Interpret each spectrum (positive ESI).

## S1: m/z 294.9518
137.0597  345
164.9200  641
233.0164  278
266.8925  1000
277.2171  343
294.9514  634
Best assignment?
Reads as inorganic or metal-containing ion. A better scan would help confirm this. The spectrum may be mixed. Retention 38 s. Energy setting: 25.

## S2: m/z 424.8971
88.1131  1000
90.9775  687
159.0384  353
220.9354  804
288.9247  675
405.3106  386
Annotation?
Reads as inorganic or metal-containing ion. The spectrum may be mixed. Retention 39 s. Energy setting: 25.

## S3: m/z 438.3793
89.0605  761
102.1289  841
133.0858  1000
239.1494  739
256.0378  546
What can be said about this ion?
Ion formula probably C23H52NO6+. Retention 39 s. Energy setting: 25.

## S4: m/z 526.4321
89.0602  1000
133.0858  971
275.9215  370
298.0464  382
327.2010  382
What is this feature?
Ion formula probably C27H60NO8+. A better scan would help confirm this. Retention 40 s. Energy setting: 25.

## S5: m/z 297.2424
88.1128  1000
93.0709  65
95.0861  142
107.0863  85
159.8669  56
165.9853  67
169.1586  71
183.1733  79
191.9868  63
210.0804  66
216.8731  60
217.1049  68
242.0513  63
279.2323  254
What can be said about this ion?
Fragments: 279.2323 C18H31O2+, 107.0863 C8H11+, 95.0861 C7H11+. Ion formula probably C18H33O3+. Much of the strong signal is not assigned to this ion. Retention 44 s. Energy setting: 25.

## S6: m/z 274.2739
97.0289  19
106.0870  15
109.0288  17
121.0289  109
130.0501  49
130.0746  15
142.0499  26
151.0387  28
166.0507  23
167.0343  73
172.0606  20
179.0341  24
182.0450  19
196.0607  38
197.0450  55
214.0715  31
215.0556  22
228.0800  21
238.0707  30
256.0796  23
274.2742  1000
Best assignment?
Ion formula probably C16H36NO2+. A better scan would help confirm this. Retention 45 s. Energy setting: 25.

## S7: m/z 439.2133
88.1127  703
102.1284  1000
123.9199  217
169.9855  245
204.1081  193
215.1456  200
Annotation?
Low-mass fragments fit 102.1284 C6H16N+, 88.1127 C5H14N+. Retention 45 s. Energy setting: 25.

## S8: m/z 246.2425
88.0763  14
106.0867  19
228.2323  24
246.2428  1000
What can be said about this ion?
The ion is C14H32NO2+. Retention 51 s. Energy setting: 25.

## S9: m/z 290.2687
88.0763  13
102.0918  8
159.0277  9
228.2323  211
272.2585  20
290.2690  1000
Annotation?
The ion is C16H36NO3+. Retention 51 s. Energy setting: 25.

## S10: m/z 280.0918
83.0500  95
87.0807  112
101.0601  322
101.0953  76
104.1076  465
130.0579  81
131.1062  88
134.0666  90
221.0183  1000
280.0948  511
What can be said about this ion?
Assigned ions: 104.1076 C5H14NO+, 101.0601 C5H9O2+, 87.0807 C5H11O+, 83.0500 C5H7O+. Tentatively Glycero-3-phosphocholine, C[N+](C)(C)CCOP(=O)([O-])OCC(O)CO (C8H20NO6P, [M+Na]+). Retention 54 s. Energy setting: 25.

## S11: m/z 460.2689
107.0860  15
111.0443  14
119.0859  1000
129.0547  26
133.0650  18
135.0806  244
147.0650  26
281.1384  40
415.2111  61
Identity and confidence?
Low-mass fragments fit 135.0806 C9H11O+, 119.0859 C9H11+. Retention 56 s. Energy setting: 25.

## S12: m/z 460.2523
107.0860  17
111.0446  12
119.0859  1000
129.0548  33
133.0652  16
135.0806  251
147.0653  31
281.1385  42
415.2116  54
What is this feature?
Low-mass fragments fit 135.0806 C9H11O+, 119.0859 C9H11+. The spectrum may be mixed. Retention 56 s. Energy setting: 25.

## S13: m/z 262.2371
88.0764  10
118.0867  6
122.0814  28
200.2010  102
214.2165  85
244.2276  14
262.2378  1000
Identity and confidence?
Tentatively 2-[2-(2-hydroxyethoxy)ethyl-octylamino]ethanol, CCCCCCCCN(CCO)CCOCCO (C14H31NO3, [M+H]+). A better scan would help confirm this. Retention 57 s. Energy setting: 25.
Ranked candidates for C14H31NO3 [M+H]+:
2-[2-(2-hydroxyethoxy)ethyl-octylamino]ethanol, CCCCCCCCN(CCO)CCOCCO (0.54)
something else (0.46)

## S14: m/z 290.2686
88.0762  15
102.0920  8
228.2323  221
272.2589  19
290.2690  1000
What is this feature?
The ion is C16H36NO3+. Retention 58 s. Energy setting: 25.

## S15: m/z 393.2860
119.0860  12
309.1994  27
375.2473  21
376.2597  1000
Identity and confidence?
Ion formula probably C21H37N4O3+. This ion alone may not settle the call. Retention 63 s. Energy setting: 25.

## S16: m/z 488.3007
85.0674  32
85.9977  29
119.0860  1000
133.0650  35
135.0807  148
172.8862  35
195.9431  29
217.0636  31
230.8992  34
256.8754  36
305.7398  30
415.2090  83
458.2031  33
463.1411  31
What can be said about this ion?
Ion formula probably C28H42NO6+. A better scan would help confirm this. Retention 64 s. Energy setting: 25.

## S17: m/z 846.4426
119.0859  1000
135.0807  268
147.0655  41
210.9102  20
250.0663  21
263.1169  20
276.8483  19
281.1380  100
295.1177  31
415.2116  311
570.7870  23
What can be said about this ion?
Low-mass fragments fit 135.0807 C9H11O+, 119.0859 C9H11+. Retention 65 s. Energy setting: 25.

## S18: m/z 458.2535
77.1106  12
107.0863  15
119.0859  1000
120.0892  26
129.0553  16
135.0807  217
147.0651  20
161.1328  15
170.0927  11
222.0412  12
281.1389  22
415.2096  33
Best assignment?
Tentative formulas, best first: C26H36NO6+, score 0.84. Low-mass fragments fit 135.0807 C9H11O+, 119.0859 C9H11+. Retention 65 s. Energy setting: 25.

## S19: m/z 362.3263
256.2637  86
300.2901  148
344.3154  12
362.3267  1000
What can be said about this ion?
The ion is C20H44NO4+. Retention 66 s. Energy setting: 25.

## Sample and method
Species: Homo sapiens
Mass spectrometer: Thermo Q Exactive Orbitrap
Run details: extract: methanol-chloroform lipid extraction; method: positive ion mode; strain: RCC4; medium: DMEM with 10% fetal bovine serum; genotype: STBD1 knockdown (shSTBD1); material: renal cancer cells
Study: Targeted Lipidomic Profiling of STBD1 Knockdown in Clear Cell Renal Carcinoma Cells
